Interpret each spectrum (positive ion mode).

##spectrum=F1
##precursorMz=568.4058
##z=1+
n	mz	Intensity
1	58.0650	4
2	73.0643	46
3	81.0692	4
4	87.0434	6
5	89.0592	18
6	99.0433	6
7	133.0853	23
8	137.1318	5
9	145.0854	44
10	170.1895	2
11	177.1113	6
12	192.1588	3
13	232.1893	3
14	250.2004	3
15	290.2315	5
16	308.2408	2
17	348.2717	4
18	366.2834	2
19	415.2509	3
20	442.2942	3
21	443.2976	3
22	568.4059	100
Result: Ranked ion formulas (unconfirmed): C28H58NO10+ (93% of fragment height). If C28H58NO10+: peaks explained: 415.2509 C18H39O10+, 366.2834 C18H40NO6+, 348.2717 C18H38NO5+, 308.2408 C15H34NO5+, 290.2315 C15H32NO4+, 250.2004 C12H28NO4+, 232.1893 C12H26NO3+, 192.1588 C9H22NO3+, 177.1113 C8H17O4+, 170.1895 C11H24N+, 145.0854 C7H13O3+, 137.1318 C10H17+, 133.0853 C6H13O3+, 99.0433 C5H7O2+, 89.0592 C4H9O2+, 87.0434 C4H7O2+, 81.0692 C6H9+, 73.0643 C4H9O+. RT 8.4 min.

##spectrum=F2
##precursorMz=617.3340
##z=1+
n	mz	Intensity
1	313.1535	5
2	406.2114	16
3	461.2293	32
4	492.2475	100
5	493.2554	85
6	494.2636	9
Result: Likely formula C35H44N4O6 ([M+H]+, ion C35H45N4O6+). Class: Tetrapyrroles and derivatives. RT 8.6 min.
Possible structures for C35H44N4O6 [M+H]+ (probability): CCC1=C(C)C(C=c2[nH]c(=Cc3[nH]c(CC4NC(=O)C(C)=C4CC)c(C)c3CCC(=O)OC)c(CCC(=O)OC)c2C)=NC1=O: 0.30; CCC1=C(C)C(C=c2[nH]c(=Cc3[nH]c(CC4NC(=O)C(CC)=C4C)c(C)c3CCC(=O)OC)c(CCC(=O)OC)c2C)=NC1=O: 0.06; CCC1=C(C)C(=O)N=C1C=c1[nH]c(=Cc2[nH]c(CC3NC(=O)C(C)=C3CC)c(C)c2CCC(=O)OC)c(CCC(=O)OC)c1C: 0.04; other: 0.60
Assigned peaks: 313.1535 C18H21N2O3+; 406.2114 C24H28N3O3+; 461.2293 C29H33O5+; 492.2475 C28H34N3O5+; 493.2554 C30H37O6+; 494.2636 C28H36N3O5+

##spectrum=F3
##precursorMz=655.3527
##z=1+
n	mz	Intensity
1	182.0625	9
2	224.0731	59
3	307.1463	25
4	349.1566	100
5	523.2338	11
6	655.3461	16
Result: Ranked ion formulas (unconfirmed): C35H51N4O6S+ (96% of fragment height). RT 8.5 min.

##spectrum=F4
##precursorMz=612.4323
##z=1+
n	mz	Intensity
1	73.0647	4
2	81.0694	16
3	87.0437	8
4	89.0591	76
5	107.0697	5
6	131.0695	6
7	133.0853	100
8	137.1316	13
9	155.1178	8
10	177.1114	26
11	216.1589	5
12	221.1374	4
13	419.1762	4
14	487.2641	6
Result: Ranked ion formulas (unconfirmed): C30H62NO11+ (74% of fragment height). Top candidate: [M+NH4]+ of C30H58O11. If C30H62NO11+: fragments: 221.1374 C10H21O5+, 216.1589 C11H22NO3+, 177.1114 C8H17O4+, 137.1316 C10H17+, 133.0853 C6H13O3+, 131.0695 C6H11O3+, 107.0697 C4H11O3+, 89.0591 C4H9O2+, 87.0437 C4H7O2+, 81.0694 C6H9+, 73.0647 C4H9O+. RT 8.4 min.

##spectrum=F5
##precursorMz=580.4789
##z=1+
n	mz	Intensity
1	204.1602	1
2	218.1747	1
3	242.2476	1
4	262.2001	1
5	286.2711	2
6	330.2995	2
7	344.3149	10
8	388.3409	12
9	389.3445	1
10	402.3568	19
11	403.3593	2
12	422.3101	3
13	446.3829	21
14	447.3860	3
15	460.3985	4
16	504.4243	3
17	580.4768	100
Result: Ranked ion formulas (unconfirmed): C31H66NO8+ (74% of fragment height). If C31H66NO8+: assigned ions: 504.4243 C28H58NO6+, 460.3985 C26H54NO5+, 446.3829 C25H52NO5+, 422.3101 C21H44NO7+, 402.3568 C23H48NO4+, 388.3409 C22H46NO4+, 344.3149 C20H42NO3+, 330.2995 C19H40NO3+, 262.2001 C13H28NO4+, 242.2476 C15H32NO+, 218.1747 C11H24NO3+. RT 8.9 min.

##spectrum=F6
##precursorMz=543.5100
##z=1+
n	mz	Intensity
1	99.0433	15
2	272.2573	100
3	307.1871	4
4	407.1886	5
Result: Tentative composition C32H67N2O4+. RT 8.4 min.
Assigned peaks: 99.0433 C5H7O2+; 272.2573 C16H34NO2+

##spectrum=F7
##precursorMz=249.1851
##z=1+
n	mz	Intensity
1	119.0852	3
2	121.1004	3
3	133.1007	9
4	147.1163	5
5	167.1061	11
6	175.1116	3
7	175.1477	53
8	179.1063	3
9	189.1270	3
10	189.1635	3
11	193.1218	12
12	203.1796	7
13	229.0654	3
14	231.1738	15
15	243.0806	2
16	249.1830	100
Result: Likely formula C16H24O2 ([M+H]+, ion C16H25O2+). RT 8.5 min.
Assigned peaks: 119.0852 C9H11+; 121.1004 C9H13+; 133.1007 C10H13+; 147.1163 C11H15+; 167.1061 C10H15O2+ loss of C6H10; 175.1116 C12H15O+ loss of C4H10O; 175.1477 C13H19+ loss of C3H6O2; 179.1063 C11H15O2+ loss of C5H10; 189.1270 C13H17O+ loss of C3H8O; 189.1635 C14H21+ loss of C2H4O2; 193.1218 C12H17O2+ loss of C4H8; 231.1738 C16H23O+ loss of H2O; 249.1830 C16H25O2+ precursor

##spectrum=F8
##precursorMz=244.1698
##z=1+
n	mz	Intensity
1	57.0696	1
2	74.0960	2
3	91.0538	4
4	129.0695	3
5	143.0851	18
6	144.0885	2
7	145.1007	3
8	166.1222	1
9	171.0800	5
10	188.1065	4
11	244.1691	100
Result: [M+H]+ of C16H21NO; best candidate, uncertain: Isobutylphendienamide, CC(C)CNC(=O)C=CC=CCc1ccccc1. RT 8.5 min.
Possible structures for C16H21NO [M+H]+ (probability): Isobutylphendienamide, CC(C)CNC(=O)C=CC=CCc1ccccc1: 0.63; other: 0.37
Assigned peaks: 57.0696 C4H9+; 74.0960 C4H12N+; 91.0538 C7H7+; 129.0695 C10H9+; 143.0851 C11H11+; 145.1007 C11H13+ loss of C5H9NO; 166.1222 C10H16NO+ loss of C6H6; 171.0800 C12H11O+ loss of C4H11N; 188.1065 C12H14NO+ loss of C4H8; 244.1691 C16H22NO+ precursor

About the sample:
Source given for the study: environmental samples
Instrument: LTQ Orbitrap Elite
Material: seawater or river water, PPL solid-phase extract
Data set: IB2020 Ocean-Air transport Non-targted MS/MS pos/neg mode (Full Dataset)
